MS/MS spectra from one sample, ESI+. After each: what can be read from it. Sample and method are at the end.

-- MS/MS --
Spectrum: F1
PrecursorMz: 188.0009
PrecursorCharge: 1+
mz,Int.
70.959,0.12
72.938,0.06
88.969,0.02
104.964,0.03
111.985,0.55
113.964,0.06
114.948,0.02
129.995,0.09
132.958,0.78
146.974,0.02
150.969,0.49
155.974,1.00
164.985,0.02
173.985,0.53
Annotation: Likely inorganic or metal-containing ion. RT 14.4 min.

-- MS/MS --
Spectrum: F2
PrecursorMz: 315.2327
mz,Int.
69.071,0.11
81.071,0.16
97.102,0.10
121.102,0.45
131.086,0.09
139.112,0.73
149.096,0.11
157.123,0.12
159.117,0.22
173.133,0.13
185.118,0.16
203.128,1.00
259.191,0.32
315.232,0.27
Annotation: Composition C21H31O2+; not identified further. RT 14.4 min.
Fragment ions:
- 69.071 C5H9+
- 81.071 C6H9+
- 97.102 C7H13+
- 121.102 C9H13+
- 131.086 C10H11+
- 139.112 C9H15O+
- 149.096 C10H13O+
- 157.123 C9H17O2+
- 159.117 C12H15+
- 173.133 C13H17+
- 315.232 C21H31O2+ precursor

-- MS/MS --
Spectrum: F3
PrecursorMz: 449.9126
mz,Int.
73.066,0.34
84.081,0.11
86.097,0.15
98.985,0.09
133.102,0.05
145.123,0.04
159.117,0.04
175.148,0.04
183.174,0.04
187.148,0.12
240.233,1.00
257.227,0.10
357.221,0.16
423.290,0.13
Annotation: Low-mass fragments fit 86.097 C5H12N+, 84.081 C5H10N+, 73.066 C4H9O+. Possible markers: 86.097 (leucine or isoleucine immonium). RT 14.4 min.

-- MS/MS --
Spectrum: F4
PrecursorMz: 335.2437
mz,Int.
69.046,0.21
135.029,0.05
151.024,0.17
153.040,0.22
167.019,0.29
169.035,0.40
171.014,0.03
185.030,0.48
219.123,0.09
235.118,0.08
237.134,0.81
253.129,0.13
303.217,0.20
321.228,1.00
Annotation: Losses from the precursor: CH4O to 303.217. Low-mass fragments fit 69.046 C3H5N2+. RT 14.4 min.

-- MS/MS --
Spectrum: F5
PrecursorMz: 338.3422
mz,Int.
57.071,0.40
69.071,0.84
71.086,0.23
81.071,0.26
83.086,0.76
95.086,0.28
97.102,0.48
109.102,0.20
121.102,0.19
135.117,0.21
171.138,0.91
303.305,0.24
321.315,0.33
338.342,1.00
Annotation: Composition C22H44NO+; not identified further. RT 14.5 min.
Fragment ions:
- 57.071 C4H9+
- 69.071 C5H9+
- 71.086 C5H11+
- 81.071 C6H9+
- 83.086 C6H11+
- 95.086 C7H11+
- 97.102 C7H13+
- 109.102 C8H13+
- 121.102 C9H13+
- 135.117 C10H15+
- 303.305 C22H39+
- 321.315 C22H41O+
- 338.342 C22H44NO+ precursor

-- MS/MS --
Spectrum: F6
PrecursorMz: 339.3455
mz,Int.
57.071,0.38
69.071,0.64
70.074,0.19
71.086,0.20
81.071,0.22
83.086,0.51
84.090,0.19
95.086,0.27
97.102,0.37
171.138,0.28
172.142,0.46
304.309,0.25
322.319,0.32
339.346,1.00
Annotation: A weak lead: FA 22:1 amide, C22H43NO, [M+H]+. The selected precursor is its M+1 isotope peak. RT 14.5 min.

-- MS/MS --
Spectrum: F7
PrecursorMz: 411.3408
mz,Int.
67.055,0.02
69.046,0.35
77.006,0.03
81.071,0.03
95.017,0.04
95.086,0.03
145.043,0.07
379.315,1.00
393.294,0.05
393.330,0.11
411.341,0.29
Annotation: Losses from the precursor: H2O to 393.330, CH4O to 379.315. Low-mass fragments fit 69.046 C3H5N2+. Ranked ion formulas (unconfirmed): C24H47N2OS+, score 0.35. RT 14.5 min.

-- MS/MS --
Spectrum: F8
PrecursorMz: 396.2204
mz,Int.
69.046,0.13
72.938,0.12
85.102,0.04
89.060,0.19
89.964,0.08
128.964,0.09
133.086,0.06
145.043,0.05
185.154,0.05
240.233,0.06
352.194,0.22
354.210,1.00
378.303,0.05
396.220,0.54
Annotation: Losses from the precursor: C2H2O to 354.210. Low-mass fragments fit 133.086 C6H13O3+, 89.060 C4H9O2+, 69.046 C3H5N2+. Possible markers: 89.060 (polyethylene glycol unit). RT 14.5 min.

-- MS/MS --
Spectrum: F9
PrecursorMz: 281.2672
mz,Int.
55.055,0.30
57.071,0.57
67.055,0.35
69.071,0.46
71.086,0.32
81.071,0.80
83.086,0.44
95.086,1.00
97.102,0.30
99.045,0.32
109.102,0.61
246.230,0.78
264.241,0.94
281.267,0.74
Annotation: Composition C18H34NO+; not identified further. Likely class: Fatty Acyls. The selected precursor is its M+1 isotope peak. RT 14.5 min.

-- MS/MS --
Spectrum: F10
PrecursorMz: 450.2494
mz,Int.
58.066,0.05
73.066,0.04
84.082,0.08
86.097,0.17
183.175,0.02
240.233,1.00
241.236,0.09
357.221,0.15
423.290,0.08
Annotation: Low-mass fragments fit 86.097 C5H12N+, 84.082 C5H10N+, 58.066 C3H8N+. Possible markers: 86.097 (leucine or isoleucine immonium). RT 14.5 min.

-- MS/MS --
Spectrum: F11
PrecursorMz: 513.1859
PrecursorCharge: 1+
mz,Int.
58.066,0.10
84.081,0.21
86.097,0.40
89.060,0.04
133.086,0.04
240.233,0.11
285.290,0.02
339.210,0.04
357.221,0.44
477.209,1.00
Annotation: Losses from the precursor: HCl to 477.209. Low-mass fragments fit 86.097 C5H12N+, 84.081 C5H10N+, 58.066 C3H8N+. Possible markers: 86.097 (leucine or isoleucine immonium), 84.081 (lysine or pipecolate immonium). RT 14.5 min.

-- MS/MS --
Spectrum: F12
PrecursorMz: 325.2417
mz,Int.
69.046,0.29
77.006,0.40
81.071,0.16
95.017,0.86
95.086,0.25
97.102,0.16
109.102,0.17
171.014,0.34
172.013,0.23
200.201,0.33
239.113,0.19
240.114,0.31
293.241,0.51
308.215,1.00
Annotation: Losses from the precursor: NH3 to 308.215. Low-mass fragments fit 109.102 C8H13+, 97.102 C7H13+, 95.086 C7H11+, 81.071 C6H9+, 69.046 C3H5N2+. RT 14.5 min.

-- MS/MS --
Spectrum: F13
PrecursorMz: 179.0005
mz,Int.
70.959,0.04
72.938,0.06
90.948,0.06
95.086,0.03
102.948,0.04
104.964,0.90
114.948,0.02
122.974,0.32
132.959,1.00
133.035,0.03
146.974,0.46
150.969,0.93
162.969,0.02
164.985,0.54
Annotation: Likely inorganic or metal-containing ion. RT 14.5 min.

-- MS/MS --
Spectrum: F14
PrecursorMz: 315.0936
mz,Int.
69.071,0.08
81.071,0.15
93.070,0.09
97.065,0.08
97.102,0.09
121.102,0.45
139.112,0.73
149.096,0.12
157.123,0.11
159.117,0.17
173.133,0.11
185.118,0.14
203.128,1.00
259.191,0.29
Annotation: Ranked ion formulas (unconfirmed): C11H23O6S2+, score 0.74. Top candidate: [M+H]+ of C11H22O6S2. Assuming C11H23O6S2+: peaks explained: 203.128 C10H19O4+, 185.118 C10H17O3+, 157.123 C9H17O2+, 149.096 C10H13O+, 139.112 C9H15O+, 121.102 C9H13+, 97.102 C7H13+, 97.065 C6H9O+, 93.070 C7H9+, 81.071 C6H9+, 69.071 C5H9+. RT 14.6 min.

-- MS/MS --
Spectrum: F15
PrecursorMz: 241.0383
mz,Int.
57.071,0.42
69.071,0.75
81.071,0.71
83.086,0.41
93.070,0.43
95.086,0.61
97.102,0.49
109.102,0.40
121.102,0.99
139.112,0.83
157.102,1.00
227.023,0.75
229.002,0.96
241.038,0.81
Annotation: Low-mass fragments fit 93.070 C7H9+, 83.086 C6H11+, 81.071 C6H9+, 69.071 C5H9+, 57.071 C4H9+. RT 14.6 min.

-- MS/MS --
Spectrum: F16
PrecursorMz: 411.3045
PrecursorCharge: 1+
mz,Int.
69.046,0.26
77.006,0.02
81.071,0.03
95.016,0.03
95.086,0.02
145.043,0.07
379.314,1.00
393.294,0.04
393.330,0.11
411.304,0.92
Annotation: Low-mass fragments fit 69.046 C3H5N2+. Ranked ion formulas (unconfirmed): C23H43N2O2S+, score 0.29. RT 14.6 min.

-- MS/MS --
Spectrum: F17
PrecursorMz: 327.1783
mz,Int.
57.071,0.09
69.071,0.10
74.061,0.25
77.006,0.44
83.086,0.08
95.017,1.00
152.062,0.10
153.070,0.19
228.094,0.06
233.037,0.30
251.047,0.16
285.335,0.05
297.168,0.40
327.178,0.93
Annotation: Composition C15H28NaO6+; not identified further. Another ion of the same compound would help confirm this. RT 14.6 min.

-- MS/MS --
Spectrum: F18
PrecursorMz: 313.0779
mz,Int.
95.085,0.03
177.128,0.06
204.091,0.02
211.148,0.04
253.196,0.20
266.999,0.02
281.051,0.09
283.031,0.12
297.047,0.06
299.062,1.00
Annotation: Likely siloxane background ion. RT 14.6 min.

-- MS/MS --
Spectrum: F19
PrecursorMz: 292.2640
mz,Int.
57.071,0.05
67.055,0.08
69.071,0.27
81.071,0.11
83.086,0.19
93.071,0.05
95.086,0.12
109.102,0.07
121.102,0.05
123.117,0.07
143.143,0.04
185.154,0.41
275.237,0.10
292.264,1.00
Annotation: Composition C19H34NO+; not identified further. RT 14.6 min.
Fragment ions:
- 57.071 C4H9+
- 67.055 C5H7+
- 69.071 C5H9+
- 81.071 C6H9+
- 83.086 C6H11+
- 93.071 C7H9+
- 95.086 C7H11+
- 109.102 C8H13+
- 121.102 C9H13+
- 123.117 C9H15+
- 143.143 C9H19O+
- 275.237 C19H31O+
- 292.264 C19H34NO+ precursor

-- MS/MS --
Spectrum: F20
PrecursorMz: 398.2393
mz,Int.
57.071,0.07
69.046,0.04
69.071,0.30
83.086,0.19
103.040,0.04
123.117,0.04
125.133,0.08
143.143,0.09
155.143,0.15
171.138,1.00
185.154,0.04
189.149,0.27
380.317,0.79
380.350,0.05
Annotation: Low-mass fragments fit 143.143 C9H19O+, 125.133 C9H17+, 83.086 C6H11+, 69.071 C5H9+, 57.071 C4H9+. RT 14.7 min.

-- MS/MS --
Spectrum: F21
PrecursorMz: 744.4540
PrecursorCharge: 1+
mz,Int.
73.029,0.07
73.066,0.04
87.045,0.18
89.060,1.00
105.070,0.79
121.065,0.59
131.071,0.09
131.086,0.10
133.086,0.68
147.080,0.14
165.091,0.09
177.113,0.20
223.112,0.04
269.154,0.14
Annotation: C38H66NO13+; most likely C38H62O13 as [M+NH4]+. No structure assigned. RT 14.7 min.
Fragment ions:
- 73.029 C3H5O2+
- 87.045 C4H7O2+
- 89.060 C4H9O2+
- 105.070 C8H9+
- 121.065 C8H9O+
- 131.071 C6H11O3+
- 131.086 C10H11+
- 133.086 C6H13O3+
- 147.080 C10H11O+
- 165.091 C10H13O2+
- 177.113 C8H17O4+

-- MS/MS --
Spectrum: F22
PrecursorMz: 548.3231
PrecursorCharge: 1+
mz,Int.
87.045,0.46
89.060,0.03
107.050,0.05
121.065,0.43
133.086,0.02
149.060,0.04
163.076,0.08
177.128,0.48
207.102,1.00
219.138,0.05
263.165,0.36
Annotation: [M+NH4]+ of C30H42O8, probably Cc1cc(CCC(=O)OCCOCCOCCOC(=O)CCc2cc(C)c(O)c(C(C)(C)C)c2)ccc1O. Likely class: Benzene and substituted derivatives. RT 14.7 min.
Possible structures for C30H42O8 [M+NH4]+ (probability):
- Cc1cc(CCC(=O)OCCOCCOCCOC(=O)CCc2cc(C)c(O)c(C(C)(C)C)c2)ccc1O (72%)
- not listed (28%)
Fragment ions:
- 87.045 C4H7O2+
- 107.050 C7H7O+ hydroxybenzyl
- 121.065 C8H9O+ from *Cc1ccc(O)c(C)c1
- 149.060 C9H9O2+
- 163.076 C10H11O2+ from *C(=O)CCc1ccc(O)c(C)c1
- 177.128 C12H17O+ from *Cc1cc(C)c(O)c(C(C)(C)C)c1
- 207.102 C12H15O3+ from *CCOC(=O)CCc1ccc(O)c(C)c1
- 219.138 C14H19O2+ from *C(=O)CCc1cc(C)c(O)c(C(C)(C)C)c1
- 263.165 C16H23O3+ from *CCOC(=O)CCc1cc(C)c(O)c(C(C)(C)C)c1

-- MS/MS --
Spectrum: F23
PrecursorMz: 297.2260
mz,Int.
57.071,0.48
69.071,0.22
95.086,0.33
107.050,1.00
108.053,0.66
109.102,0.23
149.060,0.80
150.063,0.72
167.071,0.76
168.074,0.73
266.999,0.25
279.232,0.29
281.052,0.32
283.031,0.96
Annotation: Low-mass fragments fit 109.102 C8H13+, 95.086 C7H11+, 69.071 C5H9+. RT 14.7 min.

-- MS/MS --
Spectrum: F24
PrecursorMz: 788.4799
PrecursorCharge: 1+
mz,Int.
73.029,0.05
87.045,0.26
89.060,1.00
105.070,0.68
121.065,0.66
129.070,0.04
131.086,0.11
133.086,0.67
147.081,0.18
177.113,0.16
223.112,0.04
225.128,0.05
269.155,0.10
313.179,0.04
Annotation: C40H70NO14+; most likely C40H66O14 as [M+NH4]+. No structure assigned. RT 14.7 min.
Fragment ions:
- 73.029 C3H5O2+
- 87.045 C4H7O2+
- 89.060 C4H9O2+
- 105.070 C8H9+
- 121.065 C8H9O+
- 131.086 C10H11+
- 133.086 C6H13O3+
- 147.081 C10H11O+
- 177.113 C8H17O4+
- 223.112 C16H15O+
- 225.128 C16H17O+
- 269.155 C18H21O2+

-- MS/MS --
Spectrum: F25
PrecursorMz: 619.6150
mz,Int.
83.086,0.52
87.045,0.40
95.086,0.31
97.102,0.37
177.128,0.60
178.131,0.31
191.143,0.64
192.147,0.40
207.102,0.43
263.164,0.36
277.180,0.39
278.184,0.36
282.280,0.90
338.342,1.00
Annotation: Tentative composition C40H79N2O2+. RT 14.7 min.
Fragment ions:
- 83.086 C6H11+
- 87.045 C4H7O2+
- 95.086 C7H11+
- 97.102 C7H13+
- 177.128 C12H17O+
- 191.143 C13H19O+
- 282.280 C18H36NO+
- 338.342 C22H44NO+

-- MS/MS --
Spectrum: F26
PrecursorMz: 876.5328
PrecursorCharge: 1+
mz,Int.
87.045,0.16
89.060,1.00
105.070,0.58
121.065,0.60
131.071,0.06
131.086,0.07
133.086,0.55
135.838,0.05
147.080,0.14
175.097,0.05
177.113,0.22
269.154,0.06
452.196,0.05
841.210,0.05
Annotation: C44H78NO16+; most likely C44H74O16 as [M+NH4]+. No structure assigned. RT 14.8 min.
Fragment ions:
- 87.045 C4H7O2+
- 89.060 C4H9O2+
- 105.070 C8H9+
- 121.065 C8H9O+
- 131.071 C6H11O3+
- 131.086 C10H11+
- 133.086 C6H13O3+
- 147.080 C10H11O+
- 175.097 C8H15O4+
- 177.113 C8H17O4+
- 269.154 C18H21O2+

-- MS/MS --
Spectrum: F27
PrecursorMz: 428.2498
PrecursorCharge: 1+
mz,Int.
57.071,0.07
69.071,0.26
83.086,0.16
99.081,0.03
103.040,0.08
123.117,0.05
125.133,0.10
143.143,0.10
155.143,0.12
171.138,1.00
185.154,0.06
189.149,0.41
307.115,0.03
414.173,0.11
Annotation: Ranked ion formulas (unconfirmed): C18H38NO10+, score 0.80. Top candidate: [M+NH4]+ of C18H34O10. Assuming C18H38NO10+: fragment formulas: 189.149 C10H21O3+, 185.154 C11H21O2+, 171.138 C10H19O2+, 155.143 C10H19O+, 143.143 C9H19O+, 125.133 C9H17+, 123.117 C9H15+, 103.040 C4H7O3+, 83.086 C6H11+, 69.071 C5H9+, 57.071 C4H9+. RT 14.8 min.

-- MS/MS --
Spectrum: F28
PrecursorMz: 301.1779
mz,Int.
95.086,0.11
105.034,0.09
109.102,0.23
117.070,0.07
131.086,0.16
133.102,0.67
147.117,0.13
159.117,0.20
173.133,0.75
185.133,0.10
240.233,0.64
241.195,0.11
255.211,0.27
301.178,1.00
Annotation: Tentative composition C17H26NaO3+. RT 14.8 min.
Fragment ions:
- 95.086 C7H11+
- 105.034 C7H5O+
- 109.102 C8H13+
- 117.070 C9H9+
- 131.086 C10H11+
- 133.102 C10H13+
- 147.117 C11H15+
- 159.117 C12H15+
- 173.133 C13H17+
- 185.133 C14H17+
- 301.178 C17H26NaO3+ precursor

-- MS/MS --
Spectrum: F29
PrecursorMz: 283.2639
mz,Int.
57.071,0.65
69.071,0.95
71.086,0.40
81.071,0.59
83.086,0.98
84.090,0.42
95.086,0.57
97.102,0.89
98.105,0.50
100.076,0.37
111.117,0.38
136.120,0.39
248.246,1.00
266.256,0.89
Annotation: Composition C18H35O2+; not identified further. RT 14.8 min.
Fragment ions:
- 57.071 C4H9+
- 69.071 C5H9+
- 71.086 C5H11+
- 81.071 C6H9+
- 83.086 C6H11+
- 95.086 C7H11+
- 97.102 C7H13+
- 111.117 C8H15+

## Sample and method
Acquired on: Q Exactive
Study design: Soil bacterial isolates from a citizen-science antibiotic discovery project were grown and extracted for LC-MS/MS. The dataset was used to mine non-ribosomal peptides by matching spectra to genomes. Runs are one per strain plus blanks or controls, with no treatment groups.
This injection: run type: blank
Title: Tiny Earth JGI strains Batch 1
